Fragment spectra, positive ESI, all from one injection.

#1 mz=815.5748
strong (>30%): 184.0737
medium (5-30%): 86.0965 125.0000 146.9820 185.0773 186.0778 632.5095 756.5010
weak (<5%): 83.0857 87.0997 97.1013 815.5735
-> Precursor loses C3H9N to 756.5010. By mass alone: 86.0965 C5H12N+.

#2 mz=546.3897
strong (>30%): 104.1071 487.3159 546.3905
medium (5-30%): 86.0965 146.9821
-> Tentatively Edelfosine, CCCCCCCCCCCCCCCCCCOCC(COP(=O)([O-])OCC[N+](C)(C)C)OC or a related isomer (C27H58NO6P, [M+Na]+). Class: Glycerophospholipids.
Annotated peaks: 86.0965: C5H12N+; 104.1071: C5H14NO+; 146.9821: C2H5NaO4P+; 487.3159: C24H49NaO6P+ (loss of C3H9N); 546.3905: precursor
Candidates for C27H58NO6P [M+Na]+, with the chance of each: Edelfosine, CCCCCCCCCCCCCCCCCCOCC(COP(=O)([O-])OCC[N+](C)(C)C)OC (0.63); other (0.37)

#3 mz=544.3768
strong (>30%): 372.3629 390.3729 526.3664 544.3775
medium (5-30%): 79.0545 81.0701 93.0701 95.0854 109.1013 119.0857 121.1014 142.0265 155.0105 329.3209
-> Tentatively the lipid LPE O-24:4 (C29H54NO6P, [M+H]+).
Annotated peaks: 79.0545: C6H7+; 81.0701: C6H9+; 93.0701: C7H9+; 95.0854: C7H11+; 109.1013: C8H13+; 119.0857: C9H11+; 121.1014: C9H13+; 142.0265: C2H9NO4P+; 155.0105: C3H8O5P+; 329.3209: C24H41+; 372.3629: C26H46N+; 390.3729: C26H48NO+; 526.3664: C29H53NO5P+ (loss of H2O); 544.3775: precursor

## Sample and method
Mass spectrometer: Q Exactive
Preparation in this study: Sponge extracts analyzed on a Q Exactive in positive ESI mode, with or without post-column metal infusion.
Material: sponge extract
Method: positive mode, V/Ca/Mg infusion
Project: 06102022 QE pos-mode
Tags: sponge, metal, halogen
Repository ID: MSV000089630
